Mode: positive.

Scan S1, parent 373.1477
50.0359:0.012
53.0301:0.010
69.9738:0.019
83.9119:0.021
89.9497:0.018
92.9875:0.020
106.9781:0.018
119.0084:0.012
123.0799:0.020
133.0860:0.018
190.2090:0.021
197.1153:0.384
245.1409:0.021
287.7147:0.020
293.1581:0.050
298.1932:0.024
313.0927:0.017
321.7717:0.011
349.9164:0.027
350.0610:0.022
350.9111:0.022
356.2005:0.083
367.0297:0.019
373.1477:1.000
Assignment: C15H26NaO9+; most likely C15H26O9 as [M+Na]+. No structure assigned. This scan alone may not settle the call. CE 10.
Peak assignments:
- 123.0799 C8H11O+
- 133.0860 C6H13O3+
- 197.1153 C9H18NaO3+ (loss of C6H8O6)
- 373.1477 precursor

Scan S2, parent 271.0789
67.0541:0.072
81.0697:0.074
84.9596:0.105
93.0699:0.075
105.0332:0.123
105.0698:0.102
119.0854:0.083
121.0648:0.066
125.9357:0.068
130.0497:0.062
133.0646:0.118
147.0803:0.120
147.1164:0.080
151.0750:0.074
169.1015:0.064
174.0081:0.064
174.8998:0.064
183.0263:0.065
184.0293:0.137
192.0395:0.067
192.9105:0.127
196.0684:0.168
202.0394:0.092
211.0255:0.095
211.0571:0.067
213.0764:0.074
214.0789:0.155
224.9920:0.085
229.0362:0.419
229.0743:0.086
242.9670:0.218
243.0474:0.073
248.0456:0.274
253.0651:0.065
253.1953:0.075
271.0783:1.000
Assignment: Tentative composition C10H16NaO7+. CE 30.

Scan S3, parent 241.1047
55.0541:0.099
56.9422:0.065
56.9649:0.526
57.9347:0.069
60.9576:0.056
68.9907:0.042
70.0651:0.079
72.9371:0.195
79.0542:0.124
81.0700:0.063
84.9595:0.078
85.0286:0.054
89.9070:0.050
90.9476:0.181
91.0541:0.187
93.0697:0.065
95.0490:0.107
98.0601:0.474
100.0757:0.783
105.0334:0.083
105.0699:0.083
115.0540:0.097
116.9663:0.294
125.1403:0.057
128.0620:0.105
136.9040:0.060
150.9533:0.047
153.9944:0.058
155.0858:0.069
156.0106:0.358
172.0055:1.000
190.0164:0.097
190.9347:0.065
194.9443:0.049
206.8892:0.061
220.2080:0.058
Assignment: Low-mass fragments fit 155.0858 C12H11+, 115.0540 C9H7+, 105.0699 C8H9+, 100.0757 C5H10NO+, 98.0601 C5H8NO+, 91.0541 C7H7+, 85.0286 C4H5O2+, 81.0700 C6H9+, 79.0542 C6H7+, 70.0651 C4H8N+, 55.0541 C4H7+. Possible markers: 91.0541 (benzyl or tropylium). Formula: undetermined. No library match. CE 60.

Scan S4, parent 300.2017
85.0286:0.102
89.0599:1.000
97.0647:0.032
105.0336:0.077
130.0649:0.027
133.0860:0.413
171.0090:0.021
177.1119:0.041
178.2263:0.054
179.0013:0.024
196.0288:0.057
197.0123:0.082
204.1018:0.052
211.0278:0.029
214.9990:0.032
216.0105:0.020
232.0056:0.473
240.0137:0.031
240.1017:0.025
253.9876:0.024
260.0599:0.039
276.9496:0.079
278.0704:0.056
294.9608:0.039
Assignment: [M+NH4]+ of C12H26O7; probably Hexaethylene glycol, OCCOCCOCCOCCOCCOCCO or a near isomer. Likely class: Organooxygen compounds. This scan alone may not settle the call. CE 30.
Peak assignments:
- 85.0286 C4H5O2+
- 89.0599 C4H9O2+
- 105.0336 C7H5O+ (loss of C5H25NO6)
- 133.0860 C6H13O3+ (loss of C6H17NO4)
Possible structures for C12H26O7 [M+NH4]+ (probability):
- Hexaethylene glycol, OCCOCCOCCOCCOCCOCCO, p=0.36
- not listed, p=0.64

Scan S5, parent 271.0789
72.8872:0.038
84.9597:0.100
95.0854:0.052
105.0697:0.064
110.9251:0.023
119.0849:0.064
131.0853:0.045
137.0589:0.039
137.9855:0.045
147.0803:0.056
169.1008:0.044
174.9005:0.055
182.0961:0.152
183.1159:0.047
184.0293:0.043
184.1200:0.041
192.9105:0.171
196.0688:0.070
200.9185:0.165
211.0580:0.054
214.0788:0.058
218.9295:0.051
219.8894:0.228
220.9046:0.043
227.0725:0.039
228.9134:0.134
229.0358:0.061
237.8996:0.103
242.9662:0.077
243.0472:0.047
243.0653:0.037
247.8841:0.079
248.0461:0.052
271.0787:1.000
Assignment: The ion is C10H16NaO7+. This scan alone may not settle the call. CE 30.

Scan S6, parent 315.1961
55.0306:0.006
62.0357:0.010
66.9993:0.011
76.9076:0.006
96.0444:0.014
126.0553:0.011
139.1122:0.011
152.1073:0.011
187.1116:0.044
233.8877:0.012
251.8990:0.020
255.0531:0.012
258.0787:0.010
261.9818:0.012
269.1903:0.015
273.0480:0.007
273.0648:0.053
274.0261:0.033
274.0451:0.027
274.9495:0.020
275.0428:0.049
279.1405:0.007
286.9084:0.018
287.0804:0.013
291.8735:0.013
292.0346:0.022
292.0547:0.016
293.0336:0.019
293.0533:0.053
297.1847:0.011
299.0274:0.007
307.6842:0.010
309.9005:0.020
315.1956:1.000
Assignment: The ion is C20H27O3+. CE 10.

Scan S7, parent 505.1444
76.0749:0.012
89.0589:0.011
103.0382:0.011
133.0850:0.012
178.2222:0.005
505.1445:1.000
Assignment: Tentative composition C21H31KNaO10+. This ion alone may not settle the call. CE 20.

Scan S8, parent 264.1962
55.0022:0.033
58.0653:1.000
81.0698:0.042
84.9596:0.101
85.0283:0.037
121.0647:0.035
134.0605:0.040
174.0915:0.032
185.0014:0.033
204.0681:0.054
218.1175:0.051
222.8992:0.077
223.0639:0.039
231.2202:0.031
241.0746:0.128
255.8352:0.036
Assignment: [M+H]+ of C16H25NO2; a weak lead is Tramadol, COc1cccc(C2(O)CCCCC2CN(C)C)c1 or something close to it. CE 30.
Peak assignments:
- 58.0653 C3H8N+
- 81.0698 C6H9+ (loss of C10H17NO2)
- 134.0605 C8H8NO+ (loss of C8H18O)
Possible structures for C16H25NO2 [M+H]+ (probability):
- Tramadol, COc1cccc(C2(O)CCCCC2CN(C)C)c1, p=0.43
- Desvenlafaxine, CN(C)CC(c1ccc(O)cc1)C1(O)CCCCC1, p=0.15
- CC1CCCC(CN(C)C)C1(O)c1cccc(O)c1, p=0.05
- CC1CCC(CN(C)C)C(O)(c2cccc(O)c2)C1, p=0.03
- not listed, p=0.34

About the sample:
Organism listed for the study: Homo sapiens
Study: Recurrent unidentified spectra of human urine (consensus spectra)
